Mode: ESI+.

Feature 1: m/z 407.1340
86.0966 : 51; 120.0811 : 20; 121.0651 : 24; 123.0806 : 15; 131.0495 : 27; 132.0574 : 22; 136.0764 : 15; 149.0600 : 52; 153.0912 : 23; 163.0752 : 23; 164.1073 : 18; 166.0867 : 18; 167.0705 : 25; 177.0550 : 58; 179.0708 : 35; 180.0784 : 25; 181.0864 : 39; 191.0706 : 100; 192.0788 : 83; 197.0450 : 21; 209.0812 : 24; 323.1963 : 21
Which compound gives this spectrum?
Low-mass fragments fit 164.1073 C10H14NO+, 136.0764 C8H10NO+, 123.0806 C8H11O+, 121.0651 C8H9O+, 120.0811 C8H10N+, 86.0966 C5H12N+. Commonly read as 136.0764 (tyrosine immonium), 120.0811 (phenylalanine immonium), 86.0966 (leucine or isoleucine immonium), though other structures fit. Elutes at 169 s.

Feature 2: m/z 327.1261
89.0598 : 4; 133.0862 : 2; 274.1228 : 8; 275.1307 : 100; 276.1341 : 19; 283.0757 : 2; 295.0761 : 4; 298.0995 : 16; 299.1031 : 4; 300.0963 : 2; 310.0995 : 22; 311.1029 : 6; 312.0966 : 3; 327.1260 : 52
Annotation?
Ion C19H20ClN2O+, likely [M+H]+ of C19H19ClN2O; structure open. Elutes at 171 s.

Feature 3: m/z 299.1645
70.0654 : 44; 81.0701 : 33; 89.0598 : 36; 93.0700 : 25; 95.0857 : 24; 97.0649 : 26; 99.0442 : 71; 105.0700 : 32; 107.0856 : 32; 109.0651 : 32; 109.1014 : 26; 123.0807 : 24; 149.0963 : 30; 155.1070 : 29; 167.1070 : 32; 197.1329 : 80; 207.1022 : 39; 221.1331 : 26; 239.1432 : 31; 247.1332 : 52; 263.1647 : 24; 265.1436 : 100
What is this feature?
Losses from the precursor: C2H4O2 to 239.1432. Low-mass fragments fit 155.1070 C9H15O2+, 149.0963 C10H13O+, 123.0807 C8H11O+, 109.1014 C8H13+, 109.0651 C7H9O+, 107.0856 C8H11+, 105.0700 C8H9+, 99.0442 C5H7O2+, 97.0649 C6H9O+, 95.0857 C7H11+, 93.0700 C7H9+, 89.0598 C4H9O2+, 81.0701 C6H9+, 70.0654 C4H8N+. Commonly read as 89.0598 (polyethylene glycol unit), 70.0654 (proline immonium), though other structures fit. Elutes at 173 s.

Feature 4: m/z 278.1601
55.0547 : 5 [C4H7+]; 67.0546 : 5 [C5H7+]; 79.0545 : 4; 81.0701 : 4 [C6H9+]; 83.0858 : 9 [C6H11+]; 97.1013 : 42 [C7H13+]; 107.0858 : 11 [C8H11+]; 125.0964 : 60 [C8H13O+]; 135.0807 : 10 [C9H11O+]; 143.1070 : 4 [C8H15O2+]; 149.0236 : 4; 153.0913 : 9 [C9H13O2+]; 171.1018 : 28 [C9H15O3+]; 179.1071 : 4 [C11H15O2+]; 189.1125 : 57 [C9H17O4+]; 197.1179 : 16 [C11H17O3+]; 207.0659 : 5; 215.1280 : 12 [C11H19O4+]; 225.1128 : 5 [C12H17O4+]; 227.1280 : 100; 243.1230 : 4; 245.1386 : 77
What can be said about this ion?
Ion C12H24NO6+, likely [M+NH4]+ of C12H20O6; structure open. Elutes at 175 s.

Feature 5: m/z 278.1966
71.0494 : 34 [C4H7O+]; 73.0651 : 39 [C4H9O+]; 81.0702 : 25 [C6H9+]; 86.0966 : 38; 93.0700 : 23 [C7H9+]; 95.0858 : 21 [C7H11+]; 97.1014 : 36 [C7H13+]; 99.0806 : 32 [C6H11O+]; 107.0858 : 37 [C8H11+]; 120.0809 : 63; 125.0964 : 71 [C8H13O+]; 149.0236 : 31; 149.0965 : 24 [C10H13O+]; 163.1121 : 22 [C11H15O+]; 165.1279 : 25 [C11H17O+]; 183.1384 : 95 [C11H19O2+]; 189.1124 : 50 [C9H17O4+]; 205.0841 : 23; 227.1281 : 100; 243.1591 : 39 [C13H23O4+]; 245.1385 : 94; 261.1490 : 21
Which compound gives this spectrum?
Ion formula C13H28NO5+; adduct and structure open. Elutes at 183 s.

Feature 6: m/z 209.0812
55.0184 : 18 [C3H3O+]; 71.0496 : 19 [C4H7O+]; 84.9599 : 34; 93.0699 : 23 [C7H9+]; 95.0856 : 21 [C7H11+]; 99.0442 : 18 [C5H7O2+]; 106.0415 : 32 [C7H6O+•]; 107.0856 : 22 [C8H11+]; 121.0651 : 38 [C8H9O+]; 121.1014 : 20 [C9H13+]; 123.0807 : 28 [C8H11O+]; 124.0760 : 100; 125.0600 : 33 [C7H9O2+]; 133.1015 : 24; 149.0600 : 73 [C9H9O2+]; 149.0963 : 23; 151.1120 : 31; 164.1072 : 18; 177.0547 : 33 [C10H9O3+]; 191.1186 : 49; 192.1023 : 26; 209.0813 : 20 [C11H13O4+ precursor]
Best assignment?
Ion formula C11H13O4+; adduct and structure open. Elutes at 185 s.
Chance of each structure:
  Genipin, COC(=O)C1=COC(O)C2C(CO)=CCC12 as [M+H-H2O]+ 0.30
  COC(=O)C1=COC2OCC3=CCC1C32 as [M+H]+ 0.12
  something else 0.58

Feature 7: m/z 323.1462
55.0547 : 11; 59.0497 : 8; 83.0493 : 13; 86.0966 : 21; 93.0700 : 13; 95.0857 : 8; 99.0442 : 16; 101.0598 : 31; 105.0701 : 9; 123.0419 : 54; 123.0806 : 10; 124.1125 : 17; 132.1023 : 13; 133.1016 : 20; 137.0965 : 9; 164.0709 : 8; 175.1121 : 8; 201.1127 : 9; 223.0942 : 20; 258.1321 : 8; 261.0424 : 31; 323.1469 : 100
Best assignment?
Low-mass fragments fit 137.0965 C9H13O+, 133.1016 C10H13+, 132.1023 C6H14NO2+, 123.0806 C8H11O+, 105.0701 C8H9+, 101.0598 C5H9O2+, 99.0442 C5H7O2+, 95.0857 C7H11+, 93.0700 C7H9+, 86.0966 C5H12N+, 83.0493 C5H7O+, 59.0497 C3H7O+, 55.0547 C4H7+. Commonly read as 86.0966 (leucine or isoleucine immonium), though other structures fit. Elutes at 185 s.

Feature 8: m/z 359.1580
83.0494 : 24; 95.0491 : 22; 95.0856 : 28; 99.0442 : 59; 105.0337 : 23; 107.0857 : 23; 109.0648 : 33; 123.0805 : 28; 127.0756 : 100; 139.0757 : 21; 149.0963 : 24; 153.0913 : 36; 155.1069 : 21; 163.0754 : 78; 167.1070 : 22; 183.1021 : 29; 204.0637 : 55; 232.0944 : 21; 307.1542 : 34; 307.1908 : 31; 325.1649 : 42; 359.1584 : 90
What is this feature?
Low-mass fragments fit 155.1069 C9H15O2+, 149.0963 C10H13O+, 127.0756 C7H11O2+, 123.0805 C8H11O+, 109.0648 C7H9O+, 107.0857 C8H11+, 99.0442 C5H7O2+, 95.0856 C7H11+, 95.0491 C6H7O+, 83.0494 C5H7O+. Elutes at 187 s.

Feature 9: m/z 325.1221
57.0340 : 7 [C3H5O+]; 59.0496 : 100 [C3H7O+]; 87.0264 : 4 [C4H7S+]; 95.0492 : 3; 95.0855 : 3; 97.0648 : 4 [C6H9O+]; 99.0442 : 7 [C5H7O2+]; 100.0395 : 5 [C4H6NO2+]; 109.0650 : 4 [C7H9O+]; 115.0755 : 10 [C6H11O2+]; 117.0912 : 27 [C6H13O2+]; 123.0805 : 5 [C8H11O+]; 125.0966 : 4; 128.0531 : 24 [C6H10NS+]; 165.0914 : 3; 174.0586 : 27 [C7H12NO2S+]; 175.1331 : 7; 193.0976 : 10 [C10H13N2O2+]; 279.1164 : 11 [C14H19N2O2S+]; 307.1534 : 4; 309.2273 : 11; 325.1220 : 20 [C15H21N2O4S+ precursor]
What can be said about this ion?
Ion C15H21N2O4S+, likely [M+H]+ of C15H20N2O4S; structure open. Class: Benzopyrans. Elutes at 188 s.
Chance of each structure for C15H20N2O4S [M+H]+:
  Chromanol 293B, CCS(=O)(=O)N(C)C1c2cc(C#N)ccc2OC(C)(C)C1O 0.49
  something else 0.51

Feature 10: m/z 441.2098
59.0496 : 9 [C3H7O+]; 91.8906 : 9; 95.0856 : 9 [C7H11+]; 97.1014 : 9 [C7H13+]; 107.0859 : 14 [C8H11+]; 109.0649 : 11 [C7H9O+]; 109.1013 : 9 [C8H13+]; 111.0806 : 10 [C7H11O+]; 123.0806 : 14 [C8H11O+]; 124.0761 : 9; 125.0965 : 20 [C8H13O+]; 127.0757 : 10 [C7H11O2+]; 135.0808 : 10 [C9H11O+]; 149.0965 : 10 [C10H13O+]; 153.0914 : 16 [C9H13O2+]; 177.0552 : 24 [C10H9O3+]; 197.0790 : 15 [C8H14NaO4+]; 223.1330 : 10 [C13H19O3+]; 225.0736 : 24 [C9H14NaO5+]; 318.0977 : 10; 390.8308 : 9; 441.2099 : 100 [C20H34NaO9+ precursor]
Annotation?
Ion formula probably C20H34NaO9+. The call may need more than this one scan. Elutes at 204 s.

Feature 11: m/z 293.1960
59.0496 : 9 [C3H7O+]; 95.0856 : 8 [C7H11+]; 99.0441 : 8 [C5H7O2+]; 101.0599 : 100 [C5H9O2+]; 102.0632 : 7; 107.0859 : 8 [C8H11+]; 109.1014 : 5 [C8H13+]; 121.1014 : 6 [C9H13+]; 123.0807 : 7 [C8H11O+]; 125.0964 : 8 [C8H13O+]; 127.1121 : 5 [C8H15O+]; 133.1016 : 6 [C10H13+]; 137.0966 : 5 [C9H13O+]; 147.1172 : 6 [C11H15+]; 149.0964 : 7 [C10H13O+]; 151.1119 : 6 [C10H15O+]; 153.0912 : 5 [C9H13O2+]; 166.0864 : 17; 167.0898 : 18; 167.1069 : 7; 171.1383 : 17 [C10H19O2+]; 275.2010 : 6
What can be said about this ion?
Ion formula probably C14H29O6+. Elutes at 205 s.

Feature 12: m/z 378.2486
55.0548 : 6 [C4H7+]; 59.0496 : 100 [C3H7O+]; 60.0530 : 4; 69.0703 : 4 [C5H9+]; 83.0494 : 6 [C5H7O+]; 83.0858 : 7 [C6H11+]; 93.0701 : 5 [C7H9+]; 95.0492 : 4 [C6H7O+]; 95.0857 : 6 [C7H11+]; 99.0443 : 6 [C5H7O2+]; 101.0600 : 6 [C5H9O2+]; 107.0857 : 7 [C8H11+]; 109.0651 : 5 [C7H9O+]; 111.0805 : 4; 123.0807 : 5 [C8H11O+]; 125.0965 : 13 [C8H13O+]; 135.0807 : 4; 143.0708 : 4 [C7H11O3+]; 143.1071 : 5 [C8H15O2+]; 153.0914 : 4 [C9H13O2+]; 227.1284 : 4; 254.1021 : 4
Identity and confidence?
Ion C18H36NO7+, likely [M+NH4]+ of C18H32O7; structure open. Elutes at 208 s.

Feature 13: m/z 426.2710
59.0497 : 6 [C3H7O+]; 85.0650 : 9 [C5H9O+]; 91.8917 : 7; 93.0699 : 8 [C7H9+]; 97.1014 : 9 [C7H13+]; 99.0442 : 16 [C5H7O2+]; 107.0856 : 7 [C8H11+]; 109.0650 : 14 [C7H9O+]; 109.1013 : 8 [C8H13+]; 125.0964 : 13 [C8H13O+]; 133.0863 : 7 [C6H13O3+]; 133.1013 : 8 [C10H13+]; 135.0808 : 10 [C9H11O+]; 137.0600 : 7 [C8H9O2+]; 143.1070 : 6 [C8H15O2+]; 149.0964 : 9 [C10H13O+]; 153.0911 : 8 [C9H13O2+]; 165.0916 : 10 [C10H13O2+]; 180.1022 : 6 [C10H14NO2+]; 215.1282 : 100 [C11H19O4+]; 216.1313 : 16; 391.2335 : 7 [C19H35O8+]
What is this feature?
Ion formula probably C19H40NO9+. Elutes at 208 s.

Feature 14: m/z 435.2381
55.0548 : 10 [C4H7+]; 83.0857 : 39 [C6H11+]; 97.1013 : 25 [C7H13+]; 111.0806 : 24 [C7H11O+]; 125.0964 : 40 [C8H13O+]; 157.0861 : 23 [C8H13O3+]; 157.1012 : 10 [C12H13+]; 171.1018 : 15 [C9H15O3+]; 175.0968 : 32 [C8H15O4+]; 183.1172 : 29 [C14H15+]; 189.1125 : 33 [C9H17O4+]; 209.1328 : 15 [C16H17+]; 213.1125 : 81 [C11H17O4+]; 227.1280 : 100 [C12H19O4+]; 231.1229 : 37 [C11H19O5+]; 233.1326 : 13 [C18H17+]; 245.1385 : 42 [C12H21O5+]; 251.1432 : 13; 269.1537 : 11 [C18H21O2+]; 383.2068 : 16 [C20H31O7+]; 401.2173 : 63; 402.2209 : 7
Which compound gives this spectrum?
Ion C24H35O7+, likely [M+H]+ of C24H34O7; structure open. A better scan would help confirm this. Elutes at 231 s.
Chance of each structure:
  CCC(C)C(=O)OC1CC(C(=O)O)C=C2C=CC(C)C(CCC(O)CC(O)CC(=O)O)C21 as [M+H-H2O]+ 0.10
  CCC(C)C(=O)OC1CC(C(=O)O)C=C2C=CC(C)C(CCC3CC(O)CC(=O)O3)C21 as [M+H]+ (in silico) 0.06
  something else 0.84

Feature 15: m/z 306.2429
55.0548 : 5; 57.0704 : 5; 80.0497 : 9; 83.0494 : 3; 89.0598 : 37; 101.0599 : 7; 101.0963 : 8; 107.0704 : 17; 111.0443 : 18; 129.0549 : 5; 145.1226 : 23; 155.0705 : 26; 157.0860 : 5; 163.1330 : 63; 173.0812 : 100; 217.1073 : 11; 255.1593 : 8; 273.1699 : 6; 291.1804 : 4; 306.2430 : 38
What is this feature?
Ion formula probably C19H32NO2+. Some main peaks are unassigned, so the spectrum may be mixed. Elutes at 234 s.

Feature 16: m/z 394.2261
67.0546 : 52 [C5H7+]; 69.0702 : 30 [C5H9+]; 79.0545 : 28 [C6H7+]; 81.0701 : 100 [C6H9+]; 93.0700 : 44 [C7H9+]; 95.0856 : 83 [C7H11+]; 107.0858 : 49 [C8H11+]; 109.1014 : 70 [C8H13+]; 119.0859 : 28 [C9H11+]; 121.1015 : 35 [C9H13+]; 123.1171 : 29 [C9H15+]; 125.0963 : 24 [C8H13O+]; 133.1015 : 23 [C10H13+]; 135.1172 : 29 [C10H15+]; 137.1327 : 23 [C10H17+]; 147.1171 : 24 [C11H15+]; 149.1327 : 22 [C11H17+]; 155.1068 : 25 [C9H15O2+]; 173.1177 : 23 [C9H17O3+]; 277.2163 : 73; 279.2323 : 60; 359.1888 : 71 [C18H31O5S+]
Which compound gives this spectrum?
Ion C18H36NO6S+, likely [M+NH4]+ of C18H32O6S; structure open. Class: Fatty Acyls. Elutes at 242 s.

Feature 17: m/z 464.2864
89.0598 : 19 [C4H9O2+]; 105.0337 : 11 [C7H5O+]; 149.0236 : 54 [C8H5O3+]; 149.0600 : 100 [C9H9O2+]; 150.0270 : 5; 150.0633 : 10; 193.0865 : 18 [C11H13O3+]; 237.0762 : 4
Which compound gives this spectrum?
Ion formula probably C22H42NO9+. Elutes at 258 s.

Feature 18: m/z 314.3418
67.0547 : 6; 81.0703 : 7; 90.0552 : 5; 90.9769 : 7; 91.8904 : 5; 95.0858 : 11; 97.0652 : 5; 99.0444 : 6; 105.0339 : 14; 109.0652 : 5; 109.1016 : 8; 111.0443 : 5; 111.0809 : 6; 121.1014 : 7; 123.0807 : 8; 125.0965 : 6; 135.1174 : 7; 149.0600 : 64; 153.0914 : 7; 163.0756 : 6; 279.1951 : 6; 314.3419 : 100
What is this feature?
Ion formula probably C20H44NO+. The call may need more than this one scan. Elutes at 261 s.

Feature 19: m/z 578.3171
55.0547 : 9 [C4H7+]; 67.0545 : 4 [C5H7+]; 83.0857 : 10 [C6H11+]; 91.8916 : 6; 97.1014 : 26 [C7H13+]; 101.0599 : 7 [C5H9O2+]; 107.0858 : 4 [C8H11+]; 111.0443 : 11 [C6H7O2+]; 111.0805 : 5 [C7H11O+]; 125.0965 : 29 [C8H13O+]; 171.1018 : 12 [C9H15O3+]; 185.0811 : 17 [C9H13O4+]; 189.1126 : 25 [C9H17O4+]; 213.1126 : 9 [C11H17O4+]; 227.1279 : 100 [C12H19O4+]; 228.1313 : 12; 245.1384 : 15 [C12H21O5+]; 355.1744 : 5 [C18H27O7+]; 373.1862 : 24 [C18H29O8+]; 397.2225 : 16 [C21H33O7+]; 398.2247 : 5; 415.2332 : 16 [C21H35O8+]
Annotation?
Ion formula probably C27H48NO12+. Elutes at 263 s.

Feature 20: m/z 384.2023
54.0114 : 4; 56.0381 : 3; 58.9930 : 4; 71.0496 : 5 [C4H7O+]; 71.0698 : 4; 79.0739 : 5; 83.0857 : 4; 91.8913 : 5; 105.0337 : 59 [C7H5O+]; 111.0806 : 5 [C7H11O+]; 123.0421 : 5; 123.0806 : 7 [C8H11O+]; 149.0601 : 100 [C9H9O2+]; 150.0633 : 9; 183.1016 : 5 [C10H15O3+]; 201.1126 : 59 [C10H17O4+]; 202.1161 : 9; 241.7591 : 5; 254.7495 : 5; 356.6678 : 5
What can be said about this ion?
Ion formula probably C19H30NO7+. Elutes at 266 s.

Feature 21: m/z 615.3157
59.0496 : 8 [C3H7O+]; 117.0912 : 3; 146.0580 : 12 [C7H9NNaO+]; 184.0738 : 3; 188.0687 : 4; 190.0843 : 5 [C9H13NNaO2+]; 202.0844 : 86 [C10H13NNaO2+]; 203.0878 : 8; 281.1630 : 4 [C16H22N2NaO+]; 313.1525 : 100; 314.1560 : 17; 325.1526 : 33; 326.1561 : 6
Which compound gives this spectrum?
[M+Na]+ of C33H44N4O6, probably Urobilinogen, CCC1=C(C)C(Cc2[nH]c(Cc3[nH]c(CC4NC(=O)C(C)=C4CC)c(C)c3CCC(=O)O)c(CCC(=O)O)c2C)NC1=O. Class: Tetrapyrroles and derivatives. Elutes at 271 s.
Chance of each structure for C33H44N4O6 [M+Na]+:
  Urobilinogen, CCC1=C(C)C(Cc2[nH]c(Cc3[nH]c(CC4NC(=O)C(C)=C4CC)c(C)c3CCC(=O)O)c(CCC(=O)O)c2C)NC1=O 0.73
  CCC1=C(C)C(Cc2[nH]c(Cc3[nH]c(CC4NC(=O)C(CC)=C4C)c(C)c3CCC(=O)O)c(CCC(=O)O)c2C)NC1=O 0.08
  something else 0.19

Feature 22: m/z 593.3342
124.0760 : 11 [C7H10NO+]; 180.1023 : 100 [C10H14NO2+]; 181.1056 : 10; 303.1706 : 50 [C17H23N2O3+]; 304.1741 : 10; 343.1658 : 2; 344.1724 : 2
Which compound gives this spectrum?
[M+H]+ of C33H44N4O6; best candidate, uncertain: Urobilinogen, CCC1=C(C)C(Cc2[nH]c(Cc3[nH]c(CC4NC(=O)C(C)=C4CC)c(C)c3CCC(=O)O)c(CCC(=O)O)c2C)NC1=O. Class: Tetrapyrroles and derivatives. Elutes at 275 s.
Chance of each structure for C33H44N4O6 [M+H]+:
  Urobilinogen, CCC1=C(C)C(Cc2[nH]c(Cc3[nH]c(CC4NC(=O)C(C)=C4CC)c(C)c3CCC(=O)O)c(CCC(=O)O)c2C)NC1=O 0.65
  CCC1=C(C)C(Cc2[nH]c(Cc3[nH]c(CC4NC(=O)C(CC)=C4C)c(C)c3CCC(=O)O)c(CCC(=O)O)c2C)NC1=O 0.06
  something else 0.29

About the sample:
Source: Homo sapiens
Acquired on: Q Exactive
Study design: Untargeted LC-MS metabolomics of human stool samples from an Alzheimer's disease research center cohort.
Material: stool
Data set: U19 Stanford ADRC Samples
Keywords: metabolomics, stool samples
